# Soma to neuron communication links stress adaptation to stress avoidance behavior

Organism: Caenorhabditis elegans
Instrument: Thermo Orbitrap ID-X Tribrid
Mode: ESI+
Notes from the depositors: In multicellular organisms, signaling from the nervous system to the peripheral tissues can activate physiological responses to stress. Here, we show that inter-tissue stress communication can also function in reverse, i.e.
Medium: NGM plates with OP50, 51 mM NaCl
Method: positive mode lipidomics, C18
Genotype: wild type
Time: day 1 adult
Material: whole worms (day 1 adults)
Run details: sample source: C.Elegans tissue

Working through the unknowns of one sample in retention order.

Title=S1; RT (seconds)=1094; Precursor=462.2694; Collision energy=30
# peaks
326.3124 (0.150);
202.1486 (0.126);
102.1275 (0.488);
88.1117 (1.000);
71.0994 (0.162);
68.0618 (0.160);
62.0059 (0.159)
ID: By mass alone: 102.1275 C6H16N+, 88.1117 C5H14N+. No formula scored well. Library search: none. The spectrum may be mixed.

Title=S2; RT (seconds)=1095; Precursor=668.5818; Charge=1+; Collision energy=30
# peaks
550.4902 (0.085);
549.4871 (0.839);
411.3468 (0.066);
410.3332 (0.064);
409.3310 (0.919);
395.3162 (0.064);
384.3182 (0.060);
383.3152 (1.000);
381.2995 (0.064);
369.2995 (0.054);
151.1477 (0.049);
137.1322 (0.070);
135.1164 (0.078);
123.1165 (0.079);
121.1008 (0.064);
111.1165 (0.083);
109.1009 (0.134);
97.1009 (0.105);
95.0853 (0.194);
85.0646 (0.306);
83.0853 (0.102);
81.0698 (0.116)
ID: Tentative composition C40H78NO6+.
Peaks:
81.0698 C6H9+
83.0853 C6H11+
85.0646 C5H9O+
95.0853 C7H11+
97.1009 C7H13+
109.1009 C8H13+
111.1165 C8H15+
121.1008 C9H13+
123.1165 C9H15+
135.1164 C10H15+
137.1322 C10H17+
151.1477 C11H19+
369.2995 C22H41O4+
381.2995 C23H41O4+
383.3152 C23H43O4+
409.3310 C25H45O4+
411.3468 C25H47O4+
549.4871 C35H65O4+

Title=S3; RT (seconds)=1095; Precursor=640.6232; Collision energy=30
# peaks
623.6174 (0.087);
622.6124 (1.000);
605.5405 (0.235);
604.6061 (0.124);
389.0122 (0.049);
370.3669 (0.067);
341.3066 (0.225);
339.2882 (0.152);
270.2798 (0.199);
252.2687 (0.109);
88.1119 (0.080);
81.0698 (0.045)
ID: Likely formula C40H81NO4 ([M+H]+, ion C40H82NO4+). This scan alone may not settle the call. Estimated probability 0.92. The spectrum may be mixed.
Peaks:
81.0698 C6H9+
88.1119 C5H14N+
252.2687 C17H34N+
339.2882 C21H39O3+
370.3669 C23H48NO2+
622.6124 C40H80NO3+ (H2O lost)

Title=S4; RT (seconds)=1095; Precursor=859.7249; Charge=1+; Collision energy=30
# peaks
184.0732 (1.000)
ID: A weak lead: SM 44:1;O3, C49H99N2O7P, [M+H]+. Estimated probability 0.61.
Peaks:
184.0732 C5H15NO4P+

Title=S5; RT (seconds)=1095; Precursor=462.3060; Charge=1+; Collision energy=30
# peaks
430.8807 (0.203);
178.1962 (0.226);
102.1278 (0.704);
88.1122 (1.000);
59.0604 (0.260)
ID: By mass alone: 102.1278 C6H16N+, 88.1122 C5H14N+, 59.0604 C2H7N2+. No formula scored well. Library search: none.

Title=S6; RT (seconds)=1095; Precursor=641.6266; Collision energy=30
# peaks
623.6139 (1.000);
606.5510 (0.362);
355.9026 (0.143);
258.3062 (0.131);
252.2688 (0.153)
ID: Likely inorganic or metal-containing ion. Estimated probability 0.65. The spectrum may be mixed.

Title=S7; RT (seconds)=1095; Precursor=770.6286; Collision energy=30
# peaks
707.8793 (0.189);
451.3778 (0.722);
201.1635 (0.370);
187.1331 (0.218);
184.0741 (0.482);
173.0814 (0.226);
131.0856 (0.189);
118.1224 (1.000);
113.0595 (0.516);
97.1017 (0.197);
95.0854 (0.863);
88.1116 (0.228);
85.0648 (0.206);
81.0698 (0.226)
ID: By mass alone: 173.0814 C9H9N4+, 131.0856 C10H11+, 118.1224 C6H16NO+, 113.0595 C6H9O2+, 95.0854 C7H11+, 88.1116 C5H14N+, 85.0648 C5H9O+, 81.0698 C6H9+. No formula scored well. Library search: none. The spectrum may be mixed.

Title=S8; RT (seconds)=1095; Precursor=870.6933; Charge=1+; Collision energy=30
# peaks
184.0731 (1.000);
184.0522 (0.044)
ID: Likely formula C50H96NO8P ([M+H]+, ion C50H97NO8P+). Class: Glycerophospholipids. Estimated probability 0.82.
Peaks:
184.0731 C5H15NO4P+

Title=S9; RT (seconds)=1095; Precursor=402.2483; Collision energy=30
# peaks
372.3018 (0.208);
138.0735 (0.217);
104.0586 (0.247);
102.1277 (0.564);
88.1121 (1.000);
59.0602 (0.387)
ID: Tentative composition C20H36NO7+. This ion alone may not settle the call. Estimated probability 0.60. The spectrum may be mixed.
Peaks:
88.1121 C5H14N+
102.1277 C6H16N+

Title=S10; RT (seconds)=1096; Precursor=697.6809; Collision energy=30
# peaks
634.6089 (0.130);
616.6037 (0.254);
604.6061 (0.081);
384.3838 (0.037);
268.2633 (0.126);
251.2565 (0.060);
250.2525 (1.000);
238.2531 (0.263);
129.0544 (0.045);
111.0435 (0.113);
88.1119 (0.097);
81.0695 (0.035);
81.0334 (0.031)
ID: Likely formula C43H85NO4 ([M+NH4]+, ion C43H89N2O4+). Class: Sphingolipids. Estimated probability 0.79.
Peaks:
88.1119 C5H14N+
111.0435 C6H7O2+
129.0544 C6H9O3+
238.2531 C16H32N+
250.2525 C17H32N+
268.2633 C17H34NO+

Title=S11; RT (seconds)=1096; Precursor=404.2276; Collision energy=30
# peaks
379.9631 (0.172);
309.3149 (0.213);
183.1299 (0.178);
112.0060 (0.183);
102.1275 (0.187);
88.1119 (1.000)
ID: By mass alone: 102.1275 C6H16N+, 88.1119 C5H14N+. No formula scored well. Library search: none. The spectrum may be mixed.

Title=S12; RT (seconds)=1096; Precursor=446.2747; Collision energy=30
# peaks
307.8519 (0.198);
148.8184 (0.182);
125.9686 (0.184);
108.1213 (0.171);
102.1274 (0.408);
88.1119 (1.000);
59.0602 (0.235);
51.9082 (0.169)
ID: By mass alone: 102.1274 C6H16N+, 88.1119 C5H14N+, 59.0602 C2H7N2+. No formula scored well. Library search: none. The spectrum may be mixed.

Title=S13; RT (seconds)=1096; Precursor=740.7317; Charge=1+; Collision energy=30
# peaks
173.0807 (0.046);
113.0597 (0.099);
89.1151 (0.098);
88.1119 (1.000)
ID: By mass alone: 113.0597 C6H9O2+, 88.1119 C5H14N+. No formula scored well. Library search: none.

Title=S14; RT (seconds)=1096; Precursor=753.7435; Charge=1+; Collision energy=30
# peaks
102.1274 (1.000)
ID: By mass alone: 102.1274 C6H16N+. Tentative formulas, best first: C47H97N2O4+ (score 0.36, explains 76%). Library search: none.

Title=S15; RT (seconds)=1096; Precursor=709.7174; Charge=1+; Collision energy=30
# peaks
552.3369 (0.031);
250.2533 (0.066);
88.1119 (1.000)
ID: Tentative formulas, best first: C45H93N2O3+ (score 0.58, explains 52%). If right, neutral C45H92N2O3, [M+H]+. If C45H93N2O3+: fragment formulas: 250.2533 C17H32N+, 88.1119 C5H14N+. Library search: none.
